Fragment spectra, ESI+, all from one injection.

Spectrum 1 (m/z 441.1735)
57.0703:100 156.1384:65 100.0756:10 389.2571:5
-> No annotation. RT 11.0 min.

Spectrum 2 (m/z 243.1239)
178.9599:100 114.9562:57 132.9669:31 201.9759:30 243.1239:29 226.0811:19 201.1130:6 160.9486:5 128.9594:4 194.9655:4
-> Likely inorganic or metal-containing ion. RT 11.0 min.

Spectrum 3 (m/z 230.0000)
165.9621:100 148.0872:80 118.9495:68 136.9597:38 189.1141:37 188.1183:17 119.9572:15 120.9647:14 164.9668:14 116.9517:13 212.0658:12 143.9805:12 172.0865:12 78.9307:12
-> Likely inorganic or metal-containing ion. RT 11.0 min.

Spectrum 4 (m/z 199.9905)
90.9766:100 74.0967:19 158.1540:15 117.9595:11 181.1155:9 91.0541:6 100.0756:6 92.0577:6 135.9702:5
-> Likely inorganic or metal-containing ion. RT 11.3 min.

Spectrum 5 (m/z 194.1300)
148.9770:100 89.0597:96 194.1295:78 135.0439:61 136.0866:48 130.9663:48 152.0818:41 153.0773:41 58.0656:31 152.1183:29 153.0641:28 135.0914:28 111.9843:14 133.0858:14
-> Precursor loses C2H2O to 152.1183. RT 11.5 min.

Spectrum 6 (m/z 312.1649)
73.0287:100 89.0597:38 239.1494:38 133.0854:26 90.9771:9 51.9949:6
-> Ion C12H26NO8+, likely [M+NH4]+ of C12H22O8; structure open. Likely class: Carboxylic acids and derivatives. RT 11.8 min.
Chance of each structure for C12H22O8 [M+NH4]+: 0.18 O=COCCOCCOCCOCCOCCOC=O (in silico); 0.82 something else
Assigned peaks: m/z 73.0287 C3H5O2+; m/z 89.0597 C4H9O2+; m/z 133.0854 C6H13O3+; m/z 239.1494 C10H23O6+ (C2H3NO2 lost)

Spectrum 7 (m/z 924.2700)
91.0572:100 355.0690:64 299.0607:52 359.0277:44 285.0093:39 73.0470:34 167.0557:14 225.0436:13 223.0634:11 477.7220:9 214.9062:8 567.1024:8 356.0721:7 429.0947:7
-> Likely siloxane background ion. RT 12.0 min.

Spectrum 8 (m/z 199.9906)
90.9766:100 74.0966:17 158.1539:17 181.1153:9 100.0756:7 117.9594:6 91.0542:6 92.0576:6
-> Likely inorganic or metal-containing ion. RT 12.5 min.

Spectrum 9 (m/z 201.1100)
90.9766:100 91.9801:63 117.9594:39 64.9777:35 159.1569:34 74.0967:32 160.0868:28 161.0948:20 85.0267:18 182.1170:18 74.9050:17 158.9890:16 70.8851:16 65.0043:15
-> Unassigned. RT 12.6 min.

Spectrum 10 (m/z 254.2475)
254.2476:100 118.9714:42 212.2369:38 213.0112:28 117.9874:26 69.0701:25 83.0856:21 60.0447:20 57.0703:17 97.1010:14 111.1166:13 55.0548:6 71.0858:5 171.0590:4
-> Ion formula C16H32NO+; adduct and structure open. RT 12.8 min.
Chance of each structure: 0.24 N-(3-hydroxytetradecan-2-yl)acetamide, CCCCCCCCCCCC(O)C(C)NC(C)=O as [M+H-H2O]+; 0.15 N-[(Z)-tetradec-9-enyl]acetamide, CCCCC=CCCCCCCCCNC(C)=O as [M+H]+; 0.61 something else
Assigned peaks: m/z 55.0548 C4H7+; m/z 57.0703 C4H9+; m/z 60.0447 C2H6NO+; m/z 69.0701 C5H9+; m/z 71.0858 C5H11+; m/z 83.0856 C6H11+; m/z 97.1010 C7H13+; m/z 111.1166 C8H15+; m/z 212.2369 C14H30N+ (C2H2O lost); m/z 254.2476 C16H32NO+ precursor

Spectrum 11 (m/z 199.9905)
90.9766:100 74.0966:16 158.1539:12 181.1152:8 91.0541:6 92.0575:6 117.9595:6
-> Likely inorganic or metal-containing ion. RT 13.1 min.

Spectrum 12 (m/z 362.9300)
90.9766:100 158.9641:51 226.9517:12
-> Probably not a sample metabolite as such: salt cluster ion, C2H9O10SNa6+. RT 13.6 min.

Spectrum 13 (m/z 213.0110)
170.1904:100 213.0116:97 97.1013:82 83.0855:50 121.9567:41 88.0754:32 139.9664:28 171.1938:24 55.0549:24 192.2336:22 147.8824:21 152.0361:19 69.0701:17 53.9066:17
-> No confident match or formula. RT 13.7 min.

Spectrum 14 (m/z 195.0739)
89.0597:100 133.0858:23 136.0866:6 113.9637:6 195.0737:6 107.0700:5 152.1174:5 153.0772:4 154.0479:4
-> Best ion formula, uncertain: C7H12N2NaO3+. Another ion of the same compound would help confirm this. RT 13.7 min.
Assigned peaks: m/z 89.0597 C4H9O2+; m/z 107.0700 C4H11O3+ (C3HN2Na lost); m/z 154.0479 C5H9NNaO3+ (C2H3N lost); m/z 195.0737 C7H12N2NaO3+ precursor

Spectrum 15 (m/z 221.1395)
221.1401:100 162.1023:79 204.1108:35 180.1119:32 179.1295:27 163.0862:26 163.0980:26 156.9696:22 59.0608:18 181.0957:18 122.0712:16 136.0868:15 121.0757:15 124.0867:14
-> Best ion formula, uncertain: C11H17N4O+. RT 13.8 min.
Assigned peaks: m/z 59.0608 C2H7N2+; m/z 121.0757 C7H9N2+; m/z 122.0712 C6H8N3+ (C5H9NO lost); m/z 124.0867 C6H10N3+ (C5H7NO lost); m/z 136.0868 C7H10N3+ (C4H7NO lost); m/z 162.1023 C9H12N3+ (C2H5NO lost); m/z 163.0862 C9H11N2O+ (C2H6N2 lost); m/z 163.0980 C8H11N4+ (C3H6O lost); m/z 179.1295 C9H15N4+ (C2H2O lost); m/z 221.1401 C11H17N4O+ precursor

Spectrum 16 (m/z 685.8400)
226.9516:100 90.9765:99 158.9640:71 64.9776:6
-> Likely inorganic or metal-containing ion. RT 13.8 min.

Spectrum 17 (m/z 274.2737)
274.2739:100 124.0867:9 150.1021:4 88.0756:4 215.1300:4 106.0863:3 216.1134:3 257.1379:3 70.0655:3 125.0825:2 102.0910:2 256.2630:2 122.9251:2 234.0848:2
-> Ion formula C16H36NO2+; adduct and structure open. RT 13.9 min.

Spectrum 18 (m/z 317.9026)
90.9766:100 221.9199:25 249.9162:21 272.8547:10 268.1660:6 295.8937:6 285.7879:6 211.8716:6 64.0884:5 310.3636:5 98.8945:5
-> Likely inorganic or metal-containing ion. RT 13.9 min.

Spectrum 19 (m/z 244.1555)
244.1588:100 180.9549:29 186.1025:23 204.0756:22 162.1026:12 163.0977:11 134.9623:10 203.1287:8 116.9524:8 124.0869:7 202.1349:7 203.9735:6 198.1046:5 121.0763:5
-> Unknown. RT 13.9 min.

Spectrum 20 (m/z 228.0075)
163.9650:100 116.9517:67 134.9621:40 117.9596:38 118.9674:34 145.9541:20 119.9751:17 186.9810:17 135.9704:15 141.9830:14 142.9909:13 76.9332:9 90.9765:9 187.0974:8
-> Likely inorganic or metal-containing ion. RT 13.9 min.

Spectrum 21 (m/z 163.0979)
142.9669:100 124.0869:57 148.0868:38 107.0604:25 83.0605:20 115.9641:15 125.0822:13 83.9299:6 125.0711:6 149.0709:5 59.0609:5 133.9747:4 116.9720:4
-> Best ion formula, uncertain: C8H11N4+. This spectrum alone may not be enough to confirm it. RT 14.0 min.

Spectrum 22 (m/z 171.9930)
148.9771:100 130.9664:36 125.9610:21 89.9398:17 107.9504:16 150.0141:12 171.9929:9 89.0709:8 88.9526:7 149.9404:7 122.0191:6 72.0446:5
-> Likely inorganic or metal-containing ion. RT 14.2 min.

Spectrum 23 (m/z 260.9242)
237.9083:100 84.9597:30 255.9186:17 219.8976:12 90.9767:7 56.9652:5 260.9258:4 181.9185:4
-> Likely inorganic or metal-containing ion. RT 14.2 min.

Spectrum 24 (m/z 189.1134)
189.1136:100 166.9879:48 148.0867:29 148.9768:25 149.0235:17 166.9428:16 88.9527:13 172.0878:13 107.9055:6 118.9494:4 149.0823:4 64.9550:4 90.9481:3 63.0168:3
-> Ion formula C10H13N4+; adduct and structure open. A better scan would help confirm this. RT 14.3 min.

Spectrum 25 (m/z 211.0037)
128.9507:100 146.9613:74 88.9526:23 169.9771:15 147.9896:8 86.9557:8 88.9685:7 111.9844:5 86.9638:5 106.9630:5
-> Likely inorganic or metal-containing ion. RT 14.3 min.

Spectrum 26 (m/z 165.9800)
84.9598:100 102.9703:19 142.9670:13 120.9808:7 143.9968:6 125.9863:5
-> Likely inorganic or metal-containing ion. RT 14.4 min.

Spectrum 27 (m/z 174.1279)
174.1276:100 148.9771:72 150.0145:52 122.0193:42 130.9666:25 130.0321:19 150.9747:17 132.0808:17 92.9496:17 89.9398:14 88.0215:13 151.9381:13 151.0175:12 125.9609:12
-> Best ion formula, uncertain: C12H16N+. Much of the strong signal is not assigned to this ion. RT 14.6 min.

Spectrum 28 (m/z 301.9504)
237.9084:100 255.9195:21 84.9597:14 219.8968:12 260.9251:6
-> Likely inorganic or metal-containing ion. RT 14.7 min.

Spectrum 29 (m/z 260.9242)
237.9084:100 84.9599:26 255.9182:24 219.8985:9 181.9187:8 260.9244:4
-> Likely inorganic or metal-containing ion. RT 14.7 min.

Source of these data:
MS platform: Q Exactive
Method: C18 RP-UHPLC positive, Q Exactive
Run type: blank
Data set: cheese cultures - Jan 2018
